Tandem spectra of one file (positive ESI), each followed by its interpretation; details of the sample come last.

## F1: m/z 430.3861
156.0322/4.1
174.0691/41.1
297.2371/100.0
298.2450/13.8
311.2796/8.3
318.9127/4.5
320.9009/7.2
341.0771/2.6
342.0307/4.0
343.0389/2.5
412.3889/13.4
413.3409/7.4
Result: The ion is C25H52NO4+. This scan alone may not settle the call. Some main peaks are unassigned, so the spectrum may be mixed. Observed at 33.5 min.

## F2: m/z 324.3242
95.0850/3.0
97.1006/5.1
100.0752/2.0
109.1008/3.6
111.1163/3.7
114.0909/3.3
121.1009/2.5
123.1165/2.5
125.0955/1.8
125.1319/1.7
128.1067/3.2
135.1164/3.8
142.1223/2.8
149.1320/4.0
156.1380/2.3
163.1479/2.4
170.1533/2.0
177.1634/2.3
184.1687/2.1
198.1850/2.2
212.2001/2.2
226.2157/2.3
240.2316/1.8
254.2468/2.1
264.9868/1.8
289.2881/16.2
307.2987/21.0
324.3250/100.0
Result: Ion C21H42NO+, likely [M+H]+ of C21H41NO; structure open. Likely class: Fatty Acyls. Confidence 0.94. Observed at 33.7 min.
Annotated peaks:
95.0850: C7H11+
97.1006: C7H13+
100.0752: C5H10NO+
109.1008: C8H13+
111.1163: C8H15+
114.0909: C6H12NO+
121.1009: C9H13+
123.1165: C9H15+
125.0955: C8H13O+
125.1319: C9H17+
128.1067: C7H14NO+
135.1164: C10H15+
142.1223: C8H16NO+
149.1320: C11H17+
156.1380: C9H18NO+
163.1479: C12H19+
170.1533: C10H20NO+
177.1634: C13H21+
184.1687: C11H22NO+
198.1850: C12H24NO+
212.2001: C13H26NO+
226.2157: C14H28NO+ loss of C7H14
240.2316: C15H30NO+ loss of C6H12
254.2468: C16H32NO+ loss of C5H10
289.2881: C21H37+ loss of H2O + NH3
307.2987: C21H39O+ loss of NH3
324.3250: C21H42NO+ precursor

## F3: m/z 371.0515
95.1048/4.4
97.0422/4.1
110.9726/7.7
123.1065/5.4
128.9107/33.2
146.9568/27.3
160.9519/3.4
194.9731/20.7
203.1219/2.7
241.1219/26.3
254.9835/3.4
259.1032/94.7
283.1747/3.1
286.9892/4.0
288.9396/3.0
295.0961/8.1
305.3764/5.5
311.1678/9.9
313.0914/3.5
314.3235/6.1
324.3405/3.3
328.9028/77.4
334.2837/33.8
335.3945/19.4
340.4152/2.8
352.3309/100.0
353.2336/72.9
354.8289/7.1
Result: Likely metal adduct ion. This scan alone may not settle the call. Confidence 0.76. Observed at 33.3 min.

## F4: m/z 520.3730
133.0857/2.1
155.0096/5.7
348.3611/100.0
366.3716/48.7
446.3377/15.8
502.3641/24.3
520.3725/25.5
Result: Probably LPC O-19:2, C27H54NO6P, as [M+H]+. Confidence 0.81. Observed at 33.6 min.
Annotated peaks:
155.0096: C3H8O5P+
348.3611: C24H46N+
366.3716: C24H48NO+
446.3377: C24H49NO4P+ loss of C3H6O2
502.3641: C27H53NO5P+ loss of H2O
520.3725: C27H55NO6P+ precursor

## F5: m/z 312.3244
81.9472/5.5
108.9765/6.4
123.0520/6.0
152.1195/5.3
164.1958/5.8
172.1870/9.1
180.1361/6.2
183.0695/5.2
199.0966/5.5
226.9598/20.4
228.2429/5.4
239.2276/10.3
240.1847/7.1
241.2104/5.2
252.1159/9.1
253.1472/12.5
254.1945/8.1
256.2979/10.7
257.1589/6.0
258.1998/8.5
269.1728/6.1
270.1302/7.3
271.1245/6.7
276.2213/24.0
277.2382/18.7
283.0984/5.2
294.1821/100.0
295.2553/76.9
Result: Best ion formula, uncertain: C20H42NO+. This scan alone may not settle the call. Observed at 33.0 min.

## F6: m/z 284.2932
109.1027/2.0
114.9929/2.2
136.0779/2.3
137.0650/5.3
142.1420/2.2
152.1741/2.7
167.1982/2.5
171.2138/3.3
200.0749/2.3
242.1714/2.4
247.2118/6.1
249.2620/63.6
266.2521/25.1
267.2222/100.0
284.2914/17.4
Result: The ion is C18H38NO+. This scan alone may not settle the call. Some main peaks are unassigned, so the spectrum may be mixed. Observed at 33.1 min.

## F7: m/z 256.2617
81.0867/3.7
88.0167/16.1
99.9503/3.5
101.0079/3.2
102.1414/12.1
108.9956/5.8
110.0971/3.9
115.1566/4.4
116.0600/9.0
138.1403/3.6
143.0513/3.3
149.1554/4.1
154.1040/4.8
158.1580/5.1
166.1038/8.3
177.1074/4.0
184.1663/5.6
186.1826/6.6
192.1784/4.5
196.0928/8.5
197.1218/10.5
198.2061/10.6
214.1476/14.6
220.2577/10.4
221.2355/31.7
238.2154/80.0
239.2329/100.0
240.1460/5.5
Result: Best ion formula, uncertain: C16H34NO+. Some main peaks are unassigned, so the spectrum may be mixed. Observed at 33.2 min.

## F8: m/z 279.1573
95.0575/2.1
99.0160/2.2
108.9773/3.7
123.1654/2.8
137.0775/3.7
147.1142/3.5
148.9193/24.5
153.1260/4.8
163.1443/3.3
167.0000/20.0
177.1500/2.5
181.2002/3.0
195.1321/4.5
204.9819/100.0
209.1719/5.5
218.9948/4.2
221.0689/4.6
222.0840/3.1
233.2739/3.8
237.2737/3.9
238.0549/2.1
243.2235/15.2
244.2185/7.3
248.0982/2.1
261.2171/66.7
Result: The ion is C16H23O4+. This scan alone may not settle the call. Some main peaks are unassigned, so the spectrum may be mixed. Observed at 33.6 min.

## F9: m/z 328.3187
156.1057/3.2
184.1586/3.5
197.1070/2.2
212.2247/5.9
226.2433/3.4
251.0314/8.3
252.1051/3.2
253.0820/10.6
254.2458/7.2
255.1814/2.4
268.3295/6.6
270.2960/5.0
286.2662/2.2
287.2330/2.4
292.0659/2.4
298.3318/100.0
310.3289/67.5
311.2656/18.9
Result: Best ion formula, uncertain: C20H42NO2+. Some main peaks are unassigned, so the spectrum may be mixed. Observed at 33.0 min.

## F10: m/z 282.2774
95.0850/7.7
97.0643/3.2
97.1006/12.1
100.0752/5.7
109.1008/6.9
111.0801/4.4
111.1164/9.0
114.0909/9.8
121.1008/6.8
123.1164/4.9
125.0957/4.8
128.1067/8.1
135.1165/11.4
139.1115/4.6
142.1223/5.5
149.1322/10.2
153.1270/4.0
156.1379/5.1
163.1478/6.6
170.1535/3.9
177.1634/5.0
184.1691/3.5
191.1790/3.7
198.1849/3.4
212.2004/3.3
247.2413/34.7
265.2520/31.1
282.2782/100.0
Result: Tentatively the lipid FA 18:1 amide (C18H35NO, [M+H]+). Confidence 0.61. Observed at 33.6 min.
Annotated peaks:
95.0850: C7H11+
97.0643: C6H9O+
97.1006: C7H13+
100.0752: C5H10NO+
109.1008: C8H13+
111.0801: C7H11O+
111.1164: C8H15+
114.0909: C6H12NO+
121.1008: C9H13+
123.1164: C9H15+
125.0957: C8H13O+
128.1067: C7H14NO+
135.1165: C10H15+
139.1115: C9H15O+
142.1223: C8H16NO+
149.1322: C11H17+
153.1270: C10H17O+
156.1379: C9H18NO+
170.1535: C10H20NO+
184.1691: C11H22NO+ loss of C7H14
198.1849: C12H24NO+ loss of C6H12
212.2004: C13H26NO+ loss of C5H10
247.2413: C18H31+ loss of H2O + NH3
265.2520: C18H33O+ loss of NH3
282.2782: C18H36NO+ precursor

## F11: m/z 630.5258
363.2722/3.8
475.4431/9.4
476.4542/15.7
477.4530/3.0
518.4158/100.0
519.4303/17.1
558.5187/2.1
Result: Likely inorganic or metal-containing ion. This scan alone may not settle the call. Confidence 0.78. Observed at 33.2 min.

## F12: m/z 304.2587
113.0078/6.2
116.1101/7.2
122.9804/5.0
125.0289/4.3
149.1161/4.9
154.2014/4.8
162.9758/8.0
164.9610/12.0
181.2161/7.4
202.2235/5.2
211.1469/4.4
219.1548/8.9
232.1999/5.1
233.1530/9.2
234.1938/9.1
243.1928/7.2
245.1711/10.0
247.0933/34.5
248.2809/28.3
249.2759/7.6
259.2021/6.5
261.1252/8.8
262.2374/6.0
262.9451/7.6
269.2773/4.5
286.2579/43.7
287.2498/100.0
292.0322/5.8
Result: The ion is C18H35NNaO+. This ion alone may not settle the call. Some main peaks are unassigned, so the spectrum may be mixed. Observed at 33.1 min.

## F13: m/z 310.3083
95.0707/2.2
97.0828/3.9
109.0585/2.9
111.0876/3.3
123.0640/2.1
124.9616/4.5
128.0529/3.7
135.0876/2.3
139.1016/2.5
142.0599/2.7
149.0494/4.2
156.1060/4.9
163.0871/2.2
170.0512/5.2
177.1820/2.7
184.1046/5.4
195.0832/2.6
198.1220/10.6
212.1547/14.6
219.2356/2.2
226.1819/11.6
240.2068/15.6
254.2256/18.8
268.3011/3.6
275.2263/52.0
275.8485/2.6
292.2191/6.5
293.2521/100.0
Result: Best ion formula, uncertain: C20H40NO+. This scan alone may not settle the call. Some main peaks are unassigned, so the spectrum may be mixed. Observed at 33.0 min.

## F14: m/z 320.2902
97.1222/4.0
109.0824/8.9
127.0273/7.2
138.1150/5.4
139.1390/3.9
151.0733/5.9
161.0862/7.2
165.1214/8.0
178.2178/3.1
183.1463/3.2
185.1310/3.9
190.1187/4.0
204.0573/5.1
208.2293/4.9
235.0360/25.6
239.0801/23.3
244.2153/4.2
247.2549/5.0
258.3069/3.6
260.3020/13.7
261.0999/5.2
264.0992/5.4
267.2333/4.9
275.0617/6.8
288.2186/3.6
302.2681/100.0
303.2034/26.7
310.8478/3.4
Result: Best ion formula, uncertain: C19H39NNaO+. This ion alone may not settle the call. Some main peaks are unassigned, so the spectrum may be mixed. Observed at 33.3 min.

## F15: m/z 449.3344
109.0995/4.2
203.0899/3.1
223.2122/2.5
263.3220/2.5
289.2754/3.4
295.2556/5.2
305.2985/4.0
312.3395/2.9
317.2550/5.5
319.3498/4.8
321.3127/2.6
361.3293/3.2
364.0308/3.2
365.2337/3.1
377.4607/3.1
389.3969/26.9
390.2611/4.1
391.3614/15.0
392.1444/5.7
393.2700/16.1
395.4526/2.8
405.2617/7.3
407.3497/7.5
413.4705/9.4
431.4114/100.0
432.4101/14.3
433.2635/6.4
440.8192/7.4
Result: Best ion formula, uncertain: C26H45N2O4+. This scan alone may not settle the call. Some main peaks are unassigned, so the spectrum may be mixed. Observed at 33.4 min.

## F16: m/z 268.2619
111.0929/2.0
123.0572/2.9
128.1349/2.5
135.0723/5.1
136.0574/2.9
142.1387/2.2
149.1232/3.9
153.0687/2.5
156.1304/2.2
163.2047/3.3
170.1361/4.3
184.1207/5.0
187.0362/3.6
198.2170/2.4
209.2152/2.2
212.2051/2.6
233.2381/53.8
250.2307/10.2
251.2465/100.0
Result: Best ion formula, uncertain: C17H34NO+. This scan alone may not settle the call. Some main peaks are unassigned, so the spectrum may be mixed. Observed at 33.6 min.

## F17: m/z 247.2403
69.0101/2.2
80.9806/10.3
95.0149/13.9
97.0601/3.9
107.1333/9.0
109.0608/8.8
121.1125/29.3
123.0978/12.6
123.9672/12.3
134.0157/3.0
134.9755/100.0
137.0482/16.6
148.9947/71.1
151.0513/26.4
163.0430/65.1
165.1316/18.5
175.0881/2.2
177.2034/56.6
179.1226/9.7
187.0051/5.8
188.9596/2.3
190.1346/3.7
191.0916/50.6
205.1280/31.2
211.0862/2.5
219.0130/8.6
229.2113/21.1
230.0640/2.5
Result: The ion is C18H31+. This scan alone may not settle the call. Some main peaks are unassigned, so the spectrum may be mixed. Observed at 33.1 min.

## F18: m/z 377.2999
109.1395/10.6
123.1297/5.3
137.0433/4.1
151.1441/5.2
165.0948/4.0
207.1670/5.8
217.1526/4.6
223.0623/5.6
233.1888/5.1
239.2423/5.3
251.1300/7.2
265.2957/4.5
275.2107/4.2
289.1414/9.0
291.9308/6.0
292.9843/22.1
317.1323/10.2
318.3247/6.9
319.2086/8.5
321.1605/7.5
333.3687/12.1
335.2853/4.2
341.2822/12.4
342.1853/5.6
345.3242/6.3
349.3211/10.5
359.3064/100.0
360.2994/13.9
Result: Best ion formula, uncertain: C22H42NaO3+. This ion alone may not settle the call. Observed at 33.4 min.

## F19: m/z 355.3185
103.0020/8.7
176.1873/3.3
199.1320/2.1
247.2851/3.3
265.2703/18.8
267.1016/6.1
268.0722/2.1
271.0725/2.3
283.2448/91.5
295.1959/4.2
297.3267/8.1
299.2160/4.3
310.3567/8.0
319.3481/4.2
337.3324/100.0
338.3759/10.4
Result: The ion is C22H43O3+. This scan alone may not settle the call. Some main peaks are unassigned, so the spectrum may be mixed. Observed at 33.3 min.

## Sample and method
Source: Homo sapiens
Acquired on: LTQ Orbitrap Velos
Material: Calu-3 2B4 cells
Time: 3 hours
Treatment: icMERS-CoV infection
Method: lipidomics, positive mode
Dataset: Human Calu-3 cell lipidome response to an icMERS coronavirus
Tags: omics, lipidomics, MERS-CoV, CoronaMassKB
